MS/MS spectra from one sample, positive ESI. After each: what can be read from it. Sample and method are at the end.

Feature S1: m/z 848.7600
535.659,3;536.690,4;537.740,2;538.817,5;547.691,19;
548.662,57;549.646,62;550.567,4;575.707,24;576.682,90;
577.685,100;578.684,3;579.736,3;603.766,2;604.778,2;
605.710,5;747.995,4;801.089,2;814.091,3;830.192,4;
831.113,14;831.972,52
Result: Ion formula probably C53H100NO6+. What was isolated is the M+2 isotope of that ion. Observed at 69.9 min.

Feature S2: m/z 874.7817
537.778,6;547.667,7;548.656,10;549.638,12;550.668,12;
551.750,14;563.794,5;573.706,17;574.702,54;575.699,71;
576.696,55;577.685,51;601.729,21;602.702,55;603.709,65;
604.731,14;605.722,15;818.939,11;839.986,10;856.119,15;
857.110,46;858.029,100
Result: Ion formula probably C55H104NO6+. A better scan would help confirm this. Observed at 70.0 min.

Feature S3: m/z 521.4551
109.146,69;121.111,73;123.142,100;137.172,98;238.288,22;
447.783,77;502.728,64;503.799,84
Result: Ion formula C33H61O4+; adduct and structure open. A better scan would help confirm this. Observed at 69.9 min.

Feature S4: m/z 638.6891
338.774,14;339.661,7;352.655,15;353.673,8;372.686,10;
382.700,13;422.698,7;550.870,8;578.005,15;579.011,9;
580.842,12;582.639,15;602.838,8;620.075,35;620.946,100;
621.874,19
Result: Likely inorganic or metal-containing ion. Observed at 69.5 min.

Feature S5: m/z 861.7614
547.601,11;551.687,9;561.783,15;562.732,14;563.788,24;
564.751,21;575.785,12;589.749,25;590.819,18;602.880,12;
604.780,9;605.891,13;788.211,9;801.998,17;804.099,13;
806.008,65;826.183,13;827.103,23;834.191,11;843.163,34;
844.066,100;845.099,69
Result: Ion formula probably C53H101N2O6+. Another ion of the same compound would help confirm this. Observed at 69.9 min.

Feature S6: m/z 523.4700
95.086,85 <C7H11+>;97.101,27 <C7H13+>;109.101,60 <C8H13+>;111.117,16 <C8H15+>;121.101,5 <C9H13+>;
123.117,32 <C9H15+>;137.132,16 <C10H17+>;151.148,5 <C11H19+>;211.205,21 <C14H27O+>;221.226,4 <C16H29+>;
239.237,15 <C16H31O+>;254.284,48;255.288,6;268.300,25;282.315,20;
283.319,5;296.331,12;298.311,5;504.551,10;505.553,4;
523.472,100 <C33H63O4+ (precursor)>
Result: Ion formula probably C33H63O4+. Observed at 69.8 min.

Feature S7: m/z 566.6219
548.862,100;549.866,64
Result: Likely inorganic or metal-containing ion. A better scan would help confirm this. Observed at 69.3 min.

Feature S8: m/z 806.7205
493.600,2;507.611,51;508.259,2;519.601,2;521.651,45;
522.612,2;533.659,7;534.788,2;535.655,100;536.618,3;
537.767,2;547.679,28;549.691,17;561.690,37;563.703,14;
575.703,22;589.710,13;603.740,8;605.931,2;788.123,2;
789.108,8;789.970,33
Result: Ion formula C50H96NO6+; adduct and structure open. A better scan would help confirm this. Observed at 69.4 min.

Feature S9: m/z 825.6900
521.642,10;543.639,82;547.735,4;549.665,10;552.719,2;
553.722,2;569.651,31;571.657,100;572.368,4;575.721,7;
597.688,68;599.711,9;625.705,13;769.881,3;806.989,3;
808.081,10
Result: Ion formula probably C51H94NaO6+. A better scan would help confirm this. Observed at 69.9 min.

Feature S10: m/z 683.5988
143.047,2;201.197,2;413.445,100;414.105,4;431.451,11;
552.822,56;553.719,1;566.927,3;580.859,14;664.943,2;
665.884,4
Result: Ion formula probably C42H83O4S+. A better scan would help confirm this. Much of the strong signal is not assigned to this ion. Observed at 69.7 min.

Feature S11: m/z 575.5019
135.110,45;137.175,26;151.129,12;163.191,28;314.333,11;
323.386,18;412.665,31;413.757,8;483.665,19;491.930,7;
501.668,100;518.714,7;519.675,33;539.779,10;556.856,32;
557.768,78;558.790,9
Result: Likely inorganic or metal-containing ion. Observed at 69.9 min.

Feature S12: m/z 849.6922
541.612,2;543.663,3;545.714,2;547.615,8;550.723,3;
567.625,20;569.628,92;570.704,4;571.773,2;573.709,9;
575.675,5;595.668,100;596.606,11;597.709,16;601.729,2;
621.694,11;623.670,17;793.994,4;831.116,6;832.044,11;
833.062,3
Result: Ion formula probably C53H94NaO6+. A better scan would help confirm this. Observed at 69.4 min.

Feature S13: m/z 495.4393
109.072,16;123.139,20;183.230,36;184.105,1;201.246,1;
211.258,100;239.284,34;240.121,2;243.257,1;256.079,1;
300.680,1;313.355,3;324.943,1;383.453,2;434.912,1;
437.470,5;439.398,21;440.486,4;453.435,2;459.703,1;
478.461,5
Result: Ion formula C31H59O4+; adduct and structure open. A better scan would help confirm this. Observed at 69.9 min.

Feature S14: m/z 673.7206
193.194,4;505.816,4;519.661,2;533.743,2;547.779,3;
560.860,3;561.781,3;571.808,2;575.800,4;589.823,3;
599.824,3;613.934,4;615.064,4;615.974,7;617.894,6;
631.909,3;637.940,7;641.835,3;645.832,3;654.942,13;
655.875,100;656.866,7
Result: Likely inorganic or metal-containing ion. Observed at 69.3 min.

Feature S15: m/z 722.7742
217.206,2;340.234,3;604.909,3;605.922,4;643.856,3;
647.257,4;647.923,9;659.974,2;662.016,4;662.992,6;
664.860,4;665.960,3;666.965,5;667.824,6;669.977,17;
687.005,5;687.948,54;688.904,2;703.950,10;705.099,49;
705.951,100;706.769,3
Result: Ion formula probably C48H100NO2+. A better scan would help confirm this. Much of the strong signal is not assigned to this ion. Observed at 69.9 min.

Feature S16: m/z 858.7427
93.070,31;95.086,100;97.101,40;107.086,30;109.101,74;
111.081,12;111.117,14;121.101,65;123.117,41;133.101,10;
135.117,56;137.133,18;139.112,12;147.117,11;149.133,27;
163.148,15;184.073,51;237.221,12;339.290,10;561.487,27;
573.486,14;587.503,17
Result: Low-mass fragments fit 163.148 C12H19+, 149.133 C11H17+, 147.117 C11H15+, 137.133 C10H17+, 135.117 C10H15+, 133.101 C10H13+, 123.117 C9H15+, 121.101 C9H13+, 111.117 C8H15+, 111.081 C7H11O+, 109.101 C8H13+, 107.086 C8H11+, 97.101 C7H13+, 95.086 C7H11+, 93.070 C7H9+. Observed at 69.8 min.

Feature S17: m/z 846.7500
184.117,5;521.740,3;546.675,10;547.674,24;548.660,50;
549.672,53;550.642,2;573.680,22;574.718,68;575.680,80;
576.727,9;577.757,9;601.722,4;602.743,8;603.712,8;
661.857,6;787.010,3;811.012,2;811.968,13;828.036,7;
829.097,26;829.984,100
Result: Ion formula C53H100NO6+; adduct and structure open. A better scan would help confirm this. Observed at 69.2 min.

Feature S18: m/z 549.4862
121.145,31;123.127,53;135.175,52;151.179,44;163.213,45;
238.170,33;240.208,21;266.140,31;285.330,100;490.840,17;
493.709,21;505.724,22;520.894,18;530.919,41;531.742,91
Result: Ion formula C35H65O4+; adduct and structure open. A better scan would help confirm this. Observed at 69.8 min.

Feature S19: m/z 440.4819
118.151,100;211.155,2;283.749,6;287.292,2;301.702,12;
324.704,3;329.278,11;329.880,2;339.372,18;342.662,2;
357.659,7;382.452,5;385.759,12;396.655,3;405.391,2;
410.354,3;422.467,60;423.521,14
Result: Ion formula C29H62NO+; adduct and structure open. A better scan would help confirm this. Much of the strong signal is not assigned to this ion. Observed at 69.8 min.

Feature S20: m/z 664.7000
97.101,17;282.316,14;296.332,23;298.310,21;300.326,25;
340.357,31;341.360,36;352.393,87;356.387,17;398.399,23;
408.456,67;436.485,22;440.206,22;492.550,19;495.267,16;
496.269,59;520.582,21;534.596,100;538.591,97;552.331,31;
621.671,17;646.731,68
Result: Low-mass fragments fit 97.101 C7H13+. Observed at 69.2 min.

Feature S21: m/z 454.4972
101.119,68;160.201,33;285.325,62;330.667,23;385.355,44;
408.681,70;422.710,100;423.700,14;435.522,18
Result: Ion formula C30H64NO+; adduct and structure open. A better scan would help confirm this. Observed at 70.0 min.

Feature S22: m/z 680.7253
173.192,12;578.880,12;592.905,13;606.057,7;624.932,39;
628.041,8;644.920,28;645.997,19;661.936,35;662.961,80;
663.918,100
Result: Likely inorganic or metal-containing ion. Observed at 69.5 min.

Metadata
Organism or sample type: Homo sapiens
Mass spectrometer: LTQ Orbitrap Velos
Sample: material: primary human airway epithelial cells; method: lipidomics LC-MS/MS positive mode, HSS T3 column, LTQ Orbitrap Velos; treatment: icMERS-CoV infection; time: 24 h
Project: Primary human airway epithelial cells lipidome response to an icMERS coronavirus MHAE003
